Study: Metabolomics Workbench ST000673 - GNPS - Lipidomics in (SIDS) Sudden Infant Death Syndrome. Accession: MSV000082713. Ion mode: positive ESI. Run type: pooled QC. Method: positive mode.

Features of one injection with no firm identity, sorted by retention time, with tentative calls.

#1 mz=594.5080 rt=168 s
184.0728[0.022]
263.2383[0.022]
279.2319[0.058] [C18H31O2+]
291.2318[0.021]
379.0894[0.020]
391.3560[0.148] [C26H47O2+]
403.3601[0.021]
405.3771[0.046]
434.1518[0.024]
435.1584[0.057]
443.3963[0.026]
463.3759[0.078] [C29H51O4+]
493.3390[0.025]
505.4313[0.022]
523.4485[0.093] [C36H59O2+ loss of H9NO3]
541.4642[0.209] [C36H61O3+ loss of 2 H2O + NH3]
553.2561[0.115]
559.4705[1.000] [C36H63O4+ loss of H2O + NH3]
576.4632[0.020]
577.4820[0.752] [C36H65O5+ loss of NH3]
594.5046[0.317] [precursor]
Call: C36H68NO5+; most likely C36H64O5 as [M+NH4]+. No structure assigned. A better scan would help confirm this.

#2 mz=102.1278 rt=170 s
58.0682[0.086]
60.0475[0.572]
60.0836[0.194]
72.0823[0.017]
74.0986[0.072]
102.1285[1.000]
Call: Ion formula probably C6H16N+.

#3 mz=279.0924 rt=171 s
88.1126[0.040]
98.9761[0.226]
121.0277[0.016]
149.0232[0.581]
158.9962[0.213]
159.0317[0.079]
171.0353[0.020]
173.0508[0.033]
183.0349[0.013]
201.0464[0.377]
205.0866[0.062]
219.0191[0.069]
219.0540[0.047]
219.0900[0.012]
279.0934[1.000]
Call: Ion formula C18H16OP+; adduct and structure open.

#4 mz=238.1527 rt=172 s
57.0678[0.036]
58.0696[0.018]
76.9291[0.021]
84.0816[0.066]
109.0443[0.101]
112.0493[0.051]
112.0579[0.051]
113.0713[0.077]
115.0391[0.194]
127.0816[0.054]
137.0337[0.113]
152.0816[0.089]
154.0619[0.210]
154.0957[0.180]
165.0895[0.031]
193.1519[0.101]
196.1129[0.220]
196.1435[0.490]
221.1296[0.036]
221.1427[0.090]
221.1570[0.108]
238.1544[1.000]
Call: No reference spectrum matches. Formula: undetermined. Mass differences fit C2H2O to 196.1435. By mass alone: 113.0713 C5H9N2O+, 84.0816 C5H10N+.

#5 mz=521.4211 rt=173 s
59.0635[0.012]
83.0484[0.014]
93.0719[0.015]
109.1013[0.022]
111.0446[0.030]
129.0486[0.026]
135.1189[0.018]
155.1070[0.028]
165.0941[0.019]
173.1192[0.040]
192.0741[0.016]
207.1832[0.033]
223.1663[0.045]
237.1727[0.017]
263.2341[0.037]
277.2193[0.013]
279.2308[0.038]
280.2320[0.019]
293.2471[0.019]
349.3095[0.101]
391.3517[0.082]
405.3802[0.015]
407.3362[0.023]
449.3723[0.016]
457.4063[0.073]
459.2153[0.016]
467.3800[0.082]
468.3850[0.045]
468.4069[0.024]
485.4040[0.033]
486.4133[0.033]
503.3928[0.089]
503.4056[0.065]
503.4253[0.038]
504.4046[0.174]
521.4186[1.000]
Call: Ion formula probably C32H57O5+. A better scan would help confirm this.

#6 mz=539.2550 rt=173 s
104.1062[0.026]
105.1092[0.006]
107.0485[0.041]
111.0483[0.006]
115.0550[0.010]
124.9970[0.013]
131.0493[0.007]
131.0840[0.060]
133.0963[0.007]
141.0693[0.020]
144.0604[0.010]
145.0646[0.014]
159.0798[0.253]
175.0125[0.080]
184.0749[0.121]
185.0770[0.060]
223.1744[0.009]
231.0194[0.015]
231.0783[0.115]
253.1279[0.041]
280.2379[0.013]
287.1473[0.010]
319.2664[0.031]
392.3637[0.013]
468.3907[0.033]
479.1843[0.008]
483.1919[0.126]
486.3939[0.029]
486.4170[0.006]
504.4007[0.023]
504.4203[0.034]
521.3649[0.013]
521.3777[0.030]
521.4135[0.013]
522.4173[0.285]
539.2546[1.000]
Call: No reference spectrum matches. Formula: undetermined. Mass differences fit C4H8 to 483.1919. By mass alone: 141.0693 C11H9+, 104.1062 C5H14NO+.

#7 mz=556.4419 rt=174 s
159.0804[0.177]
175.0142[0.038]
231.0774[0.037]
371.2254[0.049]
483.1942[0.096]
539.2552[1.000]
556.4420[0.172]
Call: Ion formula probably C28H62NO9+. Some main peaks are unassigned, so the spectrum may be mixed.

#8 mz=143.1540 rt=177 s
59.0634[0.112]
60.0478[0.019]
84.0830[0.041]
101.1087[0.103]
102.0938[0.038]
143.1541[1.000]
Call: Ion formula probably C8H19N2+. Another ion of the same compound would help confirm this.

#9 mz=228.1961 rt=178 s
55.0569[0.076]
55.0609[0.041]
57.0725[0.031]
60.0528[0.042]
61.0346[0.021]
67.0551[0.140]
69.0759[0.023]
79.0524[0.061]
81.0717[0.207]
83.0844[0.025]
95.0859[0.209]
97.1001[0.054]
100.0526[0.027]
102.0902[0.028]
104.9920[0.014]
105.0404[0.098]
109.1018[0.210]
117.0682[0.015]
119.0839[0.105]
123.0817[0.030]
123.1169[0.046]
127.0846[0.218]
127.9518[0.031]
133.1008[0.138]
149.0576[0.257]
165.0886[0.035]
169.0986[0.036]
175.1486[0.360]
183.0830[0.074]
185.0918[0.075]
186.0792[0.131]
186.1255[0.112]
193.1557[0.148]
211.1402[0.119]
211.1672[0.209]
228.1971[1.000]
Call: Ion formula C13H26NO2+; adduct and structure open. A better scan would help confirm this.

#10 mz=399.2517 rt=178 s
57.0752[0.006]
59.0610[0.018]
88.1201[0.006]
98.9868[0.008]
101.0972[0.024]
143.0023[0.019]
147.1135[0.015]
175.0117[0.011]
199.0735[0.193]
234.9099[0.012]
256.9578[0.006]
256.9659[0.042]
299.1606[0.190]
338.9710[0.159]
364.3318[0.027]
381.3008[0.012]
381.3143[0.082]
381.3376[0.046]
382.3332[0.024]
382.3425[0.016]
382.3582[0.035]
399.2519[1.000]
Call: Tri(butoxyethyl)phosphate, CCCCOCCOP(=O)(OCCOCCCC)OCCOCCCC or a close isomer (C18H39O7P, [M+H]+).

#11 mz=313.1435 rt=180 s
59.0641[0.029]
65.0424[0.021]
91.0563[0.750]
95.0841[0.025]
110.0568[0.020]
127.0898[0.029]
149.0224[1.000] [C8H5O3+]
205.0849[0.335] [C12H13O3+]
213.0837[0.028]
239.0795[0.089]
271.1651[0.032]
296.2202[0.033]
313.1430[0.524] [precursor]
Call: Likely Benzyl butyl phthalate, CCCCOC(=O)c1ccccc1C(=O)OCc1ccccc1 or a close isomer (C19H20O4, [M+H]+). A better scan would help confirm this.
Chance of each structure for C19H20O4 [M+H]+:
  Benzyl butyl phthalate, CCCCOC(=O)c1ccccc1C(=O)OCc1ccccc1 0.79
  something else 0.21

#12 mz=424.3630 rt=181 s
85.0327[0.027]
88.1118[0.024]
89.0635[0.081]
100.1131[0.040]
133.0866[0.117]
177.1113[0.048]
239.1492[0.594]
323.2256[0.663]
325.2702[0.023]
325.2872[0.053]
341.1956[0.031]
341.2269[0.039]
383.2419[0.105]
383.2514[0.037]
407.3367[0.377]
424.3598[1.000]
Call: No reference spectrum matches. Formula: undetermined. Mass differences fit NH3 to 407.3367. By mass alone: 133.0866 C6H13O3+. Possible markers: 133.0866 (polyethylene glycol unit).

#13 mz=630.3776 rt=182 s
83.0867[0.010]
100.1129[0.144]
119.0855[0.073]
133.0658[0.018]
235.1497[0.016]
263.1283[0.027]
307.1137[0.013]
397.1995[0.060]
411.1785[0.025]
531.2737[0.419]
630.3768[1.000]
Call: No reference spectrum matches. Tentative formulas, best first: C39H52NO6+ 0.46; C32H57NO9P+ 0.18. By mass alone: 119.0855 C9H11+, 100.1129 C6H14N+.

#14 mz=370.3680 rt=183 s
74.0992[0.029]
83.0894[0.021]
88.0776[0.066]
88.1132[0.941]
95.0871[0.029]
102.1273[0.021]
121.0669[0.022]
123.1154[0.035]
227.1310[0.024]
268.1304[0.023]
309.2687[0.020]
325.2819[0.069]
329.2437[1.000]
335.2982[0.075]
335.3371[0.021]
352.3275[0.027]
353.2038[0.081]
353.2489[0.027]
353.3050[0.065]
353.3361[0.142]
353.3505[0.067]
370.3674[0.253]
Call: Ion formula C23H48NO2+; adduct and structure open. A better scan would help confirm this.

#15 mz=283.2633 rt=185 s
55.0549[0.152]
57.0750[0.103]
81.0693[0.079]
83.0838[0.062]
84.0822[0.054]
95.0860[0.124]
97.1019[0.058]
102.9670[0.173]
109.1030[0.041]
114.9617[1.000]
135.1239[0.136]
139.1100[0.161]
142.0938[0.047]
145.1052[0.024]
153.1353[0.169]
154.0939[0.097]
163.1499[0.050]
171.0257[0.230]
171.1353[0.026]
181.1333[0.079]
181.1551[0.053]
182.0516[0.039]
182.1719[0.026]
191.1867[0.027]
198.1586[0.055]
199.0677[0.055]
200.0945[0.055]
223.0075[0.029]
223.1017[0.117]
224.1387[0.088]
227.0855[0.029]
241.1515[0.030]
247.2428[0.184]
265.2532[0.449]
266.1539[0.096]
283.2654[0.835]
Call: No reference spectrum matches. Formula: undetermined. Mass differences fit H2O to 265.2532, 2 H2O to 247.2428. By mass alone: 97.1019 C7H13+, 95.0860 C7H11+, 81.0693 C6H9+, 55.0549 C4H7+.

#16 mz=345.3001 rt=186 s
57.0720[0.068]
67.0563[0.051]
71.0879[0.041]
81.0733[0.022]
83.0880[0.031]
85.1033[0.029]
95.0854[0.072] [C7H11+]
109.1048[0.021]
253.2507[0.193]
262.0951[0.060]
271.1183[0.041]
271.2617[0.063] [C17H35O2+ loss of C3H6O2]
327.2173[0.056]
327.2897[1.000] [C20H39O3+ loss of H2O]
328.0055[0.064]
328.0811[0.297]
328.2820[0.050]
345.2999[0.286] [precursor]
Call: Ion formula probably C20H41O4+. A better scan would help confirm this.
